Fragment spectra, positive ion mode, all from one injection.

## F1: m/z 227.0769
strong (>30%): 185.0663 [C6H9N4O3+ (loss of C2H2O)] 181.0712 [C7H9N4O2+ (loss of CH2O2)]
medium (5-30%): 227.0766 [precursor] 209.0664 [C8H9N4O3+ (loss of H2O)] 186.0660 167.0548 [C6H7N4O2+ (loss of C2H4O2)] 157.0700 [C5H9N4O2+ (loss of C3H2O2)]
What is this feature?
[M+H]+ of C8H10N4O4, probably 5-Acetylamino-6-formylamino-3-methyluracil, CC(=O)Nc1c(NC=O)[nH]c(=O)n(C)c1=O. RT 0.4 min.
Candidates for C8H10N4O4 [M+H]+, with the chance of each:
5-Acetylamino-6-formylamino-3-methyluracil, CC(=O)Nc1c(NC=O)[nH]c(=O)n(C)c1=O: 0.79
something else: 0.21

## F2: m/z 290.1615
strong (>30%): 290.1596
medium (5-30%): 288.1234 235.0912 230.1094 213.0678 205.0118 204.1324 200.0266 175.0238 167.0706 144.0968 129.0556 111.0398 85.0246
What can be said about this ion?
Tentative composition C13H24NO6+. This scan alone may not settle the call. RT 0.8 min.

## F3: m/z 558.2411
strong (>30%): 412.1829 [C16H30NO11+ (loss of C6H10O4)] 204.0861 [C8H14NO5+] 186.0747 [C8H12NO4+]
medium (5-30%): 366.9076 366.1395 [C14H24NO10+ (loss of C8H16O5)] 350.1456 [C14H24NO9+] 249.1592 206.0918 205.0908 168.0624 144.0639 [C6H10NO3+] 138.0593 126.0489 124.9870
Annotation?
Ion C22H40NO15+, likely [M+H]+ of C22H39NO15; structure open. RT 0.7 min.
Candidates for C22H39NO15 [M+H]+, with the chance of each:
COC1C(CO)OC(OC2C(O)C(CO)OC(O)C2NC(C)=O)C(OC2OC(C)C(O)C(O)C2OC)C1O: 0.22
COCC1OC(OC2C(NC(C)=O)C(O)OC(CO)C2OC2OC(C)C(O)C(O)C2O)C(O)C(O)C1OC: 0.08
something else: 0.70

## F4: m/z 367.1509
strong (>30%): 367.1500 [precursor] 365.1409 247.1087 [C13H15N2O3+ (loss of C4H8O4)] 230.0821 [C13H12NO3+ (loss of C4H11NO4)] 229.0988 202.0842 [C12H12NO2+ (loss of C5H11NO5)] 144.0762
medium (5-30%): 350.1286 349.1526 333.1151 276.1219 [C15H18NO4+ (loss of C2H5NO3)] 248.1160 196.0755 [C13H10NO+ (loss of C4H13NO6)] 156.0789 [C11H10N+]
Annotation?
Likely Tryptophan 2-C-mannoside, NC(Cc1c(C2OC(CO)C(O)C(O)C2O)[nH]c2ccccc12)C(=O)O or a close isomer (C17H22N2O7, [M+H]+). This scan alone may not settle the call. RT 0.6 min.
Candidates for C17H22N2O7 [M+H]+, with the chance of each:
Tryptophan 2-C-mannoside, NC(Cc1c(C2OC(CO)C(O)C(O)C2O)[nH]c2ccccc12)C(=O)O: 0.30
something else: 0.70

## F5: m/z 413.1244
strong (>30%): 413.1268 [precursor] 136.0578
medium (5-30%): 278.0735 [C12H12N3O5+ (loss of C3H9N3OS)] 242.0497 [C7H8N5O5+ (loss of C8H13NOS)] 218.0494 214.9738 196.0392 192.8820 161.9996 154.0255 137.0591 136.0863 [C7H10N3+] 97.0233 88.0369
Which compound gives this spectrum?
Ion C15H21N6O6S+, likely [M+H]+ of C15H20N6O6S; structure open. Class: 5'-deoxyribonucleosides. This scan alone may not settle the call. RT 0.8 min.
Candidates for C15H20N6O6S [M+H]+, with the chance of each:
CC(=O)NC(CSCC1OC(n2cnc3c(N)ncnc32)C(O)C1O)C(=O)O (in silico): 0.20
something else: 0.80

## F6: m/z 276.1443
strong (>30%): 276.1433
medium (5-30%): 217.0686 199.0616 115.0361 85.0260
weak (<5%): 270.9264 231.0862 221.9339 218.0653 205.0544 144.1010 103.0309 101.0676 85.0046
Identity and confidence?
Tentative composition C12H22NO6+. RT 0.4 min.

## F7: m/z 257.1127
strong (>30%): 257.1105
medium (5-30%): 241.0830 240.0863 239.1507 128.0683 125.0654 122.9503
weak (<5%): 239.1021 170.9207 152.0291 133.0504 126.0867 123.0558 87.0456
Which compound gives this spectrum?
Tentative composition C11H17N2O5+. This scan alone may not settle the call. RT 0.5 min.

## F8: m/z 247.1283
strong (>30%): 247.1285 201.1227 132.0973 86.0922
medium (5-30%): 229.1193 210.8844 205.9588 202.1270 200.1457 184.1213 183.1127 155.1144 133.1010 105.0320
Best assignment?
Composition C10H19N2O5+; not identified further. This scan alone may not settle the call. RT 1.0 min.

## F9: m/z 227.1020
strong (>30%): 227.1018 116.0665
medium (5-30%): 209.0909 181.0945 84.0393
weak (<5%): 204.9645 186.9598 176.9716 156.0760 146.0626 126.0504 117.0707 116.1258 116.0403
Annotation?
Composition C10H15N2O4+; not identified further. This scan alone may not settle the call. RT 0.8 min.

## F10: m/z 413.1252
strong (>30%): 413.1243 [precursor] 136.0596
medium (5-30%): 349.9800 316.9280 308.9661 278.0739 [C12H12N3O5+ (loss of C3H9N3OS)] 260.0525 177.0724 164.0336 [C8H6NO3+] 162.0163 161.9947 137.0637 132.0003
weak (<5%): 201.0436
What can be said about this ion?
Ion C15H21N6O6S+, likely [M+H]+ of C15H20N6O6S; structure open. This scan alone may not settle the call. RT 0.8 min.
Candidates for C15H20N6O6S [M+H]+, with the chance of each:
CC(=O)NC(CSCC1OC(n2cnc3c(N)ncnc32)C(O)C1O)C(=O)O (in silico): 0.20
something else: 0.80

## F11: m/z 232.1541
strong (>30%): 232.1541 [precursor]
medium (5-30%): 173.0805 [C8H13O4+ (loss of C3H9N)] 85.0229
weak (<5%): 214.1012 211.9378 151.1120 [C10H15O+ (loss of CH7NO3)] 130.0802 129.0878 87.0348
What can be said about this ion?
Tentative composition C11H22NO4+. RT 1.0 min.

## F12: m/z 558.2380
strong (>30%): 204.0856 [C8H14NO5+] 186.0736 [C8H12NO4+]
medium (5-30%): 362.9592 350.1379 337.1100 [C13H21O10+] 272.1125 [C12H18NO6+] 253.9299 247.0408 209.0986 205.0898 144.0627 140.0573 138.0507 126.0533 [C6H8NO2+]
Annotation?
Ion C22H40NO15+, likely [M+H]+ of C22H39NO15; structure open. RT 0.7 min.
Candidates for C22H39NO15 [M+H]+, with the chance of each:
COC1C(CO)OC(OC2C(O)C(CO)OC(O)C2NC(C)=O)C(OC2OC(C)C(O)C(O)C2OC)C1O: 0.19
CC(=O)NC1C(OCC2C(C)OC(CO)C(O)C2O)OC(CO)C(OC2OC(CO)C(O)C(O)C2O)C1O: 0.05
COCC1OC(OC2C(NC(C)=O)C(O)OC(CO)C2OC2OC(C)C(O)C(O)C2O)C(O)C(O)C1OC: 0.04
something else: 0.72

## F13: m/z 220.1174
strong (>30%): 220.1170 [precursor]
medium (5-30%): 202.1049 [C9H16NO4+ (loss of H2O)] 184.0946 [C9H14NO3+ (loss of 2 H2O)] 178.9773 148.0585 [C5H10NO4+ (loss of C4H8O)] 141.9632 136.9156 124.0705 118.1006 103.0626 90.0497 85.0556
weak (<5%): 131.0686 [C6H11O3+ (loss of C3H7NO2)]
What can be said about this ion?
Ion C9H18NO5+, likely [M+H]+ of C9H17NO5; structure open. RT 0.9 min.
Candidates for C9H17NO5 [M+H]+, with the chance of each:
pantothenic acid, CC(C)(CO)C(O)C(=O)NCCC(=O)O: 0.33
Hyacinthacine c4, CC1C(O)C(O)C2C(O)C(O)C(CO)N12: 0.05
something else: 0.62

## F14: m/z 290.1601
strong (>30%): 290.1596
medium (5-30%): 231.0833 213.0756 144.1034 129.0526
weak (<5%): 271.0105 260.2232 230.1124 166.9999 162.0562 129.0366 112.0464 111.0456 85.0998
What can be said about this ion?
Tentative composition C13H24NO6+. RT 0.8 min.

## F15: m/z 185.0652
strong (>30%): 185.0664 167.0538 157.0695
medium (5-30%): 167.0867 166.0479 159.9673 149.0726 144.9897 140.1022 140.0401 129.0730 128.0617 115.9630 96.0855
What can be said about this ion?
Composition C6H9N4O3+; not identified further. This scan alone may not settle the call. RT 0.4 min.

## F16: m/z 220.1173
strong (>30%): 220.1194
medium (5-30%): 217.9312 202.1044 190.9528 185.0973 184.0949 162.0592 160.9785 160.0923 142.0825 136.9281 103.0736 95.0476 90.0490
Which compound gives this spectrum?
Composition C9H18NO5+; not identified further. RT 0.9 min.

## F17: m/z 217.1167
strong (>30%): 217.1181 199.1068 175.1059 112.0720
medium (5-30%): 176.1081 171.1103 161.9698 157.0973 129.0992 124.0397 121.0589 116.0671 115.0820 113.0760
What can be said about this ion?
[M+H]+ of C9H16N2O4, probably 2,5-Bis(acetylamino)pentanoic acid, CC(=O)NCCCC(NC(C)=O)C(=O)O. RT 0.5 min.

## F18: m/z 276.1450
strong (>30%): 276.1456
medium (5-30%): 217.0720 [C9H13O6+ (loss of C3H9N)] 199.0582 [C9H11O5+ (loss of C3H11NO)] 115.0357 85.0227
weak (<5%): 274.1397 270.9240 256.0646 218.0694 212.1233 153.0297 125.0646 102.9591 88.0417
What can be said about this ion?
Tentative composition C12H22NO6+. RT 0.4 min.

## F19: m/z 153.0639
strong (>30%): 153.0635 [precursor] 136.0369 [C5H7NNaO2+ (loss of NH3)]
weak (<5%): 137.0396 135.9906
Identity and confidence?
Tentative composition C5H10N2NaO2+. This scan alone may not settle the call. RT 0.4 min.

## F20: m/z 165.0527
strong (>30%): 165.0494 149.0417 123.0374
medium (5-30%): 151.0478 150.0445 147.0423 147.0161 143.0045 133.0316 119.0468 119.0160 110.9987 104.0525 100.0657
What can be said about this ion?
Tentative composition C9H9O3+. This scan alone may not settle the call. Much of the strong signal is not assigned to this ion. RT 0.4 min.

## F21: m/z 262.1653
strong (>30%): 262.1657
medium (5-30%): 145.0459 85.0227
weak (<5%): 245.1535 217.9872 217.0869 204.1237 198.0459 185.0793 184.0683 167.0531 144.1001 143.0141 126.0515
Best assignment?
Ion C12H24NO5+, likely [M+H]+ of C12H23NO5; structure open. RT 0.5 min.

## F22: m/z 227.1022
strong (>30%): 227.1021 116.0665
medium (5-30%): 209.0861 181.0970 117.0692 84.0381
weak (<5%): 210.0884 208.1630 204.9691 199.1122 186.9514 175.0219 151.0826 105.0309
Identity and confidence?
Tentative composition C10H15N2O4+. RT 0.8 min.

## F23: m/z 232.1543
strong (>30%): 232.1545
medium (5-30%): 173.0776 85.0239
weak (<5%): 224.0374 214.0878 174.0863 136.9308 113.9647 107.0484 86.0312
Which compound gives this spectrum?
Composition C11H22NO4+; not identified further. This scan alone may not settle the call. RT 1.0 min.

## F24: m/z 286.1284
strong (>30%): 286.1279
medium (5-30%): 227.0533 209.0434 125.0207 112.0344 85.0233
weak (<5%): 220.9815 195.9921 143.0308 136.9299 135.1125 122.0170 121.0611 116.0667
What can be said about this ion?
Composition C13H20NO6+; not identified further. This scan alone may not settle the call. RT 0.5 min.

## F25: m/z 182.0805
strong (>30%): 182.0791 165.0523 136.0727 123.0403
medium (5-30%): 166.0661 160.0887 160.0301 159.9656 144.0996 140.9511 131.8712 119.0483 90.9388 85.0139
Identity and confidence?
Composition C9H12NO3+; not identified further. This scan alone may not settle the call. RT 0.4 min.

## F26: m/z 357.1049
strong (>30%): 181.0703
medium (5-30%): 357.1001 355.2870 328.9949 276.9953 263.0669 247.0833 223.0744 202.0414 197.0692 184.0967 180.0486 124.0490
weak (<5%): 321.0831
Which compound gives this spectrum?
Losses from the precursor: C6H8O6 to 181.0703. Formula candidates: C16H16F3N2O4+, score 0.11. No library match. RT 0.9 min.

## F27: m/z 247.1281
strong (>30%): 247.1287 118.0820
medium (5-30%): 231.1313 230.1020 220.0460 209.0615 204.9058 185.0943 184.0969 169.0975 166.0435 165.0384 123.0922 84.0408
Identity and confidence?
Composition C10H19N2O5+; not identified further. This scan alone may not settle the call. RT 0.6 min.

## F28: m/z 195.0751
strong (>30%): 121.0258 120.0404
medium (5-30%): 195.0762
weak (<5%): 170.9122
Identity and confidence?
Composition C9H11N2O3+; not identified further. This scan alone may not settle the call. Much of the strong signal is not assigned to this ion. RT 1.0 min.

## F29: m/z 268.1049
strong (>30%): 268.1064 137.0452 [C5H5N4O+ (loss of C5H9NO3)] 136.0582
medium (5-30%): 251.0976 193.0985 182.0138 172.9501 169.0321 166.0311 147.1110 126.0878 99.0453 [C5H7O2+ (loss of C5H7N5O2)] 85.0592
weak (<5%): 130.0804
What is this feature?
[M+H]+ of C10H13N5O4; a weak lead is Adenosine, Nc1ncnc2c1ncn2C1OC(CO)C(O)C1O or something close to it. RT 0.4 min.
Candidates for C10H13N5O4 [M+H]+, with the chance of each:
Adenosine, Nc1ncnc2c1ncn2C1OC(CO)C(O)C1O: 0.26
2-(6-aminopurin-9-yl)-5-methoxyoxolane-3,4-diol, COC1OC(n2cnc3c(N)ncnc32)C(O)C1O: 0.06
something else: 0.68

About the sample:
Organism or sample type: Homo sapiens
Instrument: maXis
Material: urine
Clinical group: healthy
Dataset: DrugMetabolism
Tags: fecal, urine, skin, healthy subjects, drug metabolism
